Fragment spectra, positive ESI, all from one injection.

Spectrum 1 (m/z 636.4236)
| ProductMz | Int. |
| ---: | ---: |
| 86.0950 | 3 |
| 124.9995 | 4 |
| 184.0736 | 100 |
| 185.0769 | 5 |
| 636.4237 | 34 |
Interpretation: C32H63NO9P+; most likely C32H62NO9P as [M+H]+. No structure assigned. Class: Glycerophospholipids. Elutes at 9.1 min.
Peak assignments: 184.0736: C5H15NO4P+; 636.4237: C32H63NO9P+ precursor

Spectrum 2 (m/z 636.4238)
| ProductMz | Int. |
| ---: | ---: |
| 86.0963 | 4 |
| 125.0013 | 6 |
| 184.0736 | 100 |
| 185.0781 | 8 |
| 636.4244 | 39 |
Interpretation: C32H63NO9P+; most likely C32H62NO9P as [M+H]+. No structure assigned. Class: Glycerophospholipids. Elutes at 9.0 min.
Peak assignments: 184.0736: C5H15NO4P+; 636.4244: C32H63NO9P+ precursor

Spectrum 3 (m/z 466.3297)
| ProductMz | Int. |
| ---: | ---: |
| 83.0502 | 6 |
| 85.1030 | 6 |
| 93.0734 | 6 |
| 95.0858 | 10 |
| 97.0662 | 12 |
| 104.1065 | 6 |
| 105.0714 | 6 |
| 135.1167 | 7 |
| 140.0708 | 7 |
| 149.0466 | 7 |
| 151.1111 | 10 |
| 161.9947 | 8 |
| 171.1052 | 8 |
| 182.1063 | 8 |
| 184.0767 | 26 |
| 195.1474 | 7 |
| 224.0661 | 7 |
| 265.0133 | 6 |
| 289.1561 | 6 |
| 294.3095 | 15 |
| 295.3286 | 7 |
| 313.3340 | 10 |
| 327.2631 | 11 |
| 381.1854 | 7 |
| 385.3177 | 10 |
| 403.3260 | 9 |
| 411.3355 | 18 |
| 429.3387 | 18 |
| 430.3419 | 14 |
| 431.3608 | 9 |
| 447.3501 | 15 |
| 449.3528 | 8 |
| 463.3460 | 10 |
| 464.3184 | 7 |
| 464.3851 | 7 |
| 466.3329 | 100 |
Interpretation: Low-mass fragments fit 140.0708 C7H10NO2+, 135.1167 C10H15+, 104.1065 C5H14NO+, 95.0858 C7H11+. Often a marker: 104.1065 (choline); isomers are possible. Elutes at 9.0 min.

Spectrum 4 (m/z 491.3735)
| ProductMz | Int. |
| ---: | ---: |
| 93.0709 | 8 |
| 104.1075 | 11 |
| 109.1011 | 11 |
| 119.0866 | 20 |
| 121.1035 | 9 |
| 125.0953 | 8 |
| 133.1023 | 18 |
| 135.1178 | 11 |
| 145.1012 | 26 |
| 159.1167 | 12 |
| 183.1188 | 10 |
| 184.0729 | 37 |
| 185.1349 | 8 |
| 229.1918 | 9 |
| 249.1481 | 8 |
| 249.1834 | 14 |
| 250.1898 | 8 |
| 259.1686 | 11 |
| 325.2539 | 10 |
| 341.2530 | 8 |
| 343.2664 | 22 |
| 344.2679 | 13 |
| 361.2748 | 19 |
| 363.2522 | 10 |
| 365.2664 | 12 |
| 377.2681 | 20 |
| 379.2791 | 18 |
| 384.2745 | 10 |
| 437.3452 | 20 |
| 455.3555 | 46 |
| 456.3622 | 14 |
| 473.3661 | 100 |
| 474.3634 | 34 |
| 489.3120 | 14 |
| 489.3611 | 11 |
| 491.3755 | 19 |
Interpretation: Low-mass fragments fit 159.1167 C12H15+, 145.1012 C11H13+, 109.1011 C8H13+, 104.1075 C5H14NO+. Elutes at 9.0 min.

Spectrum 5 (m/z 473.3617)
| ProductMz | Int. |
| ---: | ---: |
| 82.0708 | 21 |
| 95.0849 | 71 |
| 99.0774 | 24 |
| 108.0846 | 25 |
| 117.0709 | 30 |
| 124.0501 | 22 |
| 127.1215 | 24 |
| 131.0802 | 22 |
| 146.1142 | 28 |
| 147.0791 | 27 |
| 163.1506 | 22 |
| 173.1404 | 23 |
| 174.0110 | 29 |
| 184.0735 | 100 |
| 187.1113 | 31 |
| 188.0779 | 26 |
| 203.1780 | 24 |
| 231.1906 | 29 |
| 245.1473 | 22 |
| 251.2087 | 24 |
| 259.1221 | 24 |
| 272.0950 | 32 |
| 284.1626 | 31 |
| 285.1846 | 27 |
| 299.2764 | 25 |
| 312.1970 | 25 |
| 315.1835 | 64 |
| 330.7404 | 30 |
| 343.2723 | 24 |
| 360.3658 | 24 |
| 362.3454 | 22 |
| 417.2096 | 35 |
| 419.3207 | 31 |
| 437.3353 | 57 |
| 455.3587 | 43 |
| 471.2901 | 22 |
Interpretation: Low-mass fragments fit 124.0501 C5H6N3O+, 95.0849 C7H11+. Elutes at 9.1 min.

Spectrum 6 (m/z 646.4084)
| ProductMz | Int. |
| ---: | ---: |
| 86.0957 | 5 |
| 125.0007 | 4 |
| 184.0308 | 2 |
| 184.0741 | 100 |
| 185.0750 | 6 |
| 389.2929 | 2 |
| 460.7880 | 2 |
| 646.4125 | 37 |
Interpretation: Tentative composition C33H61NO9P+. Elutes at 9.0 min.
Peak assignments: 86.0957: C5H12N+; 125.0007: C2H6O4P+; 184.0741: C5H15NO4P+; 646.4125: C33H61NO9P+ precursor

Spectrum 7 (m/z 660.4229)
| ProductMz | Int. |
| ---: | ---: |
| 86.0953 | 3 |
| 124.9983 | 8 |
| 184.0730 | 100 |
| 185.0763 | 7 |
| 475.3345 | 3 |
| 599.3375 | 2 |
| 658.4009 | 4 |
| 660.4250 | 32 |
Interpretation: A weak lead: PS O-28:3, C34H62NO9P, [M+H]+. This scan alone may not settle the call. Elutes at 9.0 min.
Peak assignments: 184.0730: C5H15NO4P+; 660.4250: C34H63NO9P+ precursor

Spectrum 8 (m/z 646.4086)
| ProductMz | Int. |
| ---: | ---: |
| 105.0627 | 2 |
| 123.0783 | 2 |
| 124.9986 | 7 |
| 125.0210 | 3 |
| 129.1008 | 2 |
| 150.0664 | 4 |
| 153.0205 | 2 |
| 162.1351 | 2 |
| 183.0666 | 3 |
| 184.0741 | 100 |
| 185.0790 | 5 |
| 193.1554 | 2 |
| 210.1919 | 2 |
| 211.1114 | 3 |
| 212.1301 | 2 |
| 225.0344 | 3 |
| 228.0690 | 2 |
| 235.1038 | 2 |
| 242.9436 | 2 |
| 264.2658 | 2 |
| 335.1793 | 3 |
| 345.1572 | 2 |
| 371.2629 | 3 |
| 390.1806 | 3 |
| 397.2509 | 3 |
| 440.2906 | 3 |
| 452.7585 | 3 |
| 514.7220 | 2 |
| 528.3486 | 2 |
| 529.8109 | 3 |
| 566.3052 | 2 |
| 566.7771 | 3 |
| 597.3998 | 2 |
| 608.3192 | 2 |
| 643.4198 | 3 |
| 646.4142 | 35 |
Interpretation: A weak lead: PS 27:1, C33H62NO10P, [M+H-H2O]+. Elutes at 9.0 min.
Peak assignments: 184.0741: C5H15NO4P+; 646.4142: C33H61NO9P+ precursor

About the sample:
Source: Homo sapiens
MS platform: maXis 4G
Preparation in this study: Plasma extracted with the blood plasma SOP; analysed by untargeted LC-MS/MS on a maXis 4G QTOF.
Clinical group: healthy
Material: blood plasma
Project: Nobel twin study blood plasma
Repository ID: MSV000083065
